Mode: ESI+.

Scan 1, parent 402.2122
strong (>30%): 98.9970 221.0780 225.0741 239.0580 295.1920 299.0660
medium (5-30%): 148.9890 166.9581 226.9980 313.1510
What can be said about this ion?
Reads as siloxane background ion. A better scan would help confirm this. RT 4.4 min.

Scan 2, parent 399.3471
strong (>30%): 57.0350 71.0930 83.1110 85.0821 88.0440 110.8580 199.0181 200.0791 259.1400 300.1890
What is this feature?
Tentative composition C24H47O4+. Some main peaks are unassigned, so the spectrum may be mixed. RT 4.4 min.

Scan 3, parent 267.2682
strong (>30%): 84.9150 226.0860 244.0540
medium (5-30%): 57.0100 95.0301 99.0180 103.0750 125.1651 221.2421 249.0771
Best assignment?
No annotation. RT 4.4 min.

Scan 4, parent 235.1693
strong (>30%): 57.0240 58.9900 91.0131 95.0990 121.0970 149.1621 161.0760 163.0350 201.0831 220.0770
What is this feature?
Tentative composition C15H23O2+. Some main peaks are unassigned, so the spectrum may be mixed. RT 4.4 min.

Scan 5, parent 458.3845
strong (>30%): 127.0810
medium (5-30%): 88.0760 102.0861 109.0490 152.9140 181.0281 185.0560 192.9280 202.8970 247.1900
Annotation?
Not annotated. RT 4.4 min.

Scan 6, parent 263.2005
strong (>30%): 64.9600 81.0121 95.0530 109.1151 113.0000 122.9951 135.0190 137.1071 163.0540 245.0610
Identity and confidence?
Tentative composition C17H27O2+. Some main peaks are unassigned, so the spectrum may be mixed. RT 4.4 min.

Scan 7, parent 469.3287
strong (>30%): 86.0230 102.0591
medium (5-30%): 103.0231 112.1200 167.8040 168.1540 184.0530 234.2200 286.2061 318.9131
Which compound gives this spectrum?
Tentative composition C28H46NaO4+. Another ion of the same compound would help confirm this. RT 4.4 min.

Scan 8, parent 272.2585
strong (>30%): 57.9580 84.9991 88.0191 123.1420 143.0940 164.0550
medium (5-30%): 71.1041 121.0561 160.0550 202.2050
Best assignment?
Tentative composition C16H34NO2+. Some main peaks are unassigned, so the spectrum may be mixed. RT 4.5 min.

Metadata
Organism: Homo sapiens
MS platform: Orbitrap Eclipse
Preparation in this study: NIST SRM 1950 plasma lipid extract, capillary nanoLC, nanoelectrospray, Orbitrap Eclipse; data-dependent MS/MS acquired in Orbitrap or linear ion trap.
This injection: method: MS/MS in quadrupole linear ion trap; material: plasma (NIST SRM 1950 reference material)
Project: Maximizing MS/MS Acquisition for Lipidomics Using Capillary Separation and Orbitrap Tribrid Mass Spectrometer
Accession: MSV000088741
